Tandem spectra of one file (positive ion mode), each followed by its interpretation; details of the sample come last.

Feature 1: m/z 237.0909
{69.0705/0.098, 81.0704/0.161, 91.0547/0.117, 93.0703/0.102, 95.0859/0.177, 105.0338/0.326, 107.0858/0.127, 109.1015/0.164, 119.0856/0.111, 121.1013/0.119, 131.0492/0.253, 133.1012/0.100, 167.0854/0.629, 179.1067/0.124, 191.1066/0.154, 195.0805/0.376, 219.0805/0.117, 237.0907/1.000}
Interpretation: Composition C16H13O2+; not identified further. Observed at 367 s.

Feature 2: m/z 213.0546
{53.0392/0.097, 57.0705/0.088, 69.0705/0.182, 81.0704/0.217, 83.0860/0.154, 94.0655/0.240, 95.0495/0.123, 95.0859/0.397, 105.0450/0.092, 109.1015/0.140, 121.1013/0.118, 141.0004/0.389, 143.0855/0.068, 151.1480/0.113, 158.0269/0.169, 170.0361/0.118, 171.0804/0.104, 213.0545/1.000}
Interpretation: Fragments with one fitting formula: 105.0450 C6H5N2+, 95.0495 C6H7O+, 94.0655 C6H8N+, 69.0705 C5H9+. Observed at 368 s.

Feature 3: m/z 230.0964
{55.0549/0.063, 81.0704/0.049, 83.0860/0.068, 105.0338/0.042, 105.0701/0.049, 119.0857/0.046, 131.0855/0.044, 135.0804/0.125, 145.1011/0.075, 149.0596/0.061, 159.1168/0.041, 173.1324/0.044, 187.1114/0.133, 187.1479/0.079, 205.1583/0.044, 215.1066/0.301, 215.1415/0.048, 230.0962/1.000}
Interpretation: Fragments with one fitting formula: 135.0804 C9H11O+, 119.0857 C9H11+, 105.0701 C8H9+, 83.0860 C6H11+, 81.0704 C6H9+. Observed at 369 s.

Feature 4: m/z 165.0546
{67.0548/0.050 (C5H7+ (loss of C4H2O3)), 79.0547/0.060 (C6H7+ (loss of C3H2O3)), 81.0704/0.139 (C6H9+ (loss of C3O3)), 83.0132/0.058 (C4H3O2+ (loss of C5H6O)), 84.9602/0.118, 91.0547/0.047 (C7H7+ (loss of C2H2O3)), 93.0703/0.082 (C7H9+ (loss of C2O3)), 95.0496/0.084 (C6H7O+ (loss of C3H2O2)), 95.0859/0.070, 105.0702/0.047, 107.0858/0.143, 109.0651/0.117 (C7H9O+ (loss of C2O2)), 109.1015/0.044, 119.0856/0.054, 121.1013/0.112, 137.0598/0.043 (C8H9O2+ (loss of CO)), 147.1169/0.042, 165.0546/1.000 (precursor)}
Interpretation: Composition C9H9O3+; not identified further. Observed at 369 s.

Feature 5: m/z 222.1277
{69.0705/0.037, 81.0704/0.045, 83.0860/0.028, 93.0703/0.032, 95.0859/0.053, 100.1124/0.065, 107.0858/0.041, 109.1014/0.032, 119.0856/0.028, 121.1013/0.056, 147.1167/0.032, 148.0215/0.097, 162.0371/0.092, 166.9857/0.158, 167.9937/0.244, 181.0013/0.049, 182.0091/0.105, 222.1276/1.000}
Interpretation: Fragments with one fitting formula: 100.1124 C6H14N+, 95.0859 C7H11+, 93.0703 C7H9+, 83.0860 C6H11+, 81.0704 C6H9+. Observed at 370 s.

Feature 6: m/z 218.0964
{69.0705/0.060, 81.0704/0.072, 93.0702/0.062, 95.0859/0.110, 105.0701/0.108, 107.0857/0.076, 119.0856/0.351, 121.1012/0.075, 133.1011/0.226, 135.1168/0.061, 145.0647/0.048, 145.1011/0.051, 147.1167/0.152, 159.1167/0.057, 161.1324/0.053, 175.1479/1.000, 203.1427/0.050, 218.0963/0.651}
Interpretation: Fragments with one fitting formula: 107.0857 C8H11+, 95.0859 C7H11+, 93.0702 C7H9+, 81.0704 C6H9+, 69.0705 C5H9+. Observed at 373 s.

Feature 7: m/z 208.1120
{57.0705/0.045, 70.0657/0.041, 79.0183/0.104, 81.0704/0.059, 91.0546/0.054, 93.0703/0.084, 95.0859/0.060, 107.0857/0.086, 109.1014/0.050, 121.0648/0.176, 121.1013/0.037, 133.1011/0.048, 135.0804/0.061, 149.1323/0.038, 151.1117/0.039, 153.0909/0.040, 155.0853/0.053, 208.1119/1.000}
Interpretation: Tentative composition C15H14N+. Observed at 374 s.

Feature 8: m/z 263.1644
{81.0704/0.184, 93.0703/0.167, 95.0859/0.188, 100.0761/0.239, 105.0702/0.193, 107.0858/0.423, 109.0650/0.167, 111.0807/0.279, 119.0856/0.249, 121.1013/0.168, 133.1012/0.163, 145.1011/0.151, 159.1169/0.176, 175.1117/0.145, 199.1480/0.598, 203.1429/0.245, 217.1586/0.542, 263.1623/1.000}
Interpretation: Precursor loses CH2O2 to 217.1586, C2H4O2 to 203.1429, CH2O2 + H2O to 199.1480. Fragments with one fitting formula: 119.0856 C9H11+, 111.0807 C7H11O+, 109.0650 C7H9O+, 107.0858 C8H11+, 105.0702 C8H9+, 100.0761 C5H10NO+, 95.0859 C7H11+, 93.0703 C7H9+, 81.0704 C6H9+. Observed at 374 s.

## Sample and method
Source given for the study: environmental samples
MS platform: Q Exactive HF
Preparation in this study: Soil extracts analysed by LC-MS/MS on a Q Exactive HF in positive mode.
Material: forest soil
Setting: forest
Method: positive mode LC-MS/MS, Q Exactive HF
Data set: Tuebingen Forest Soil Meta-Metabolome
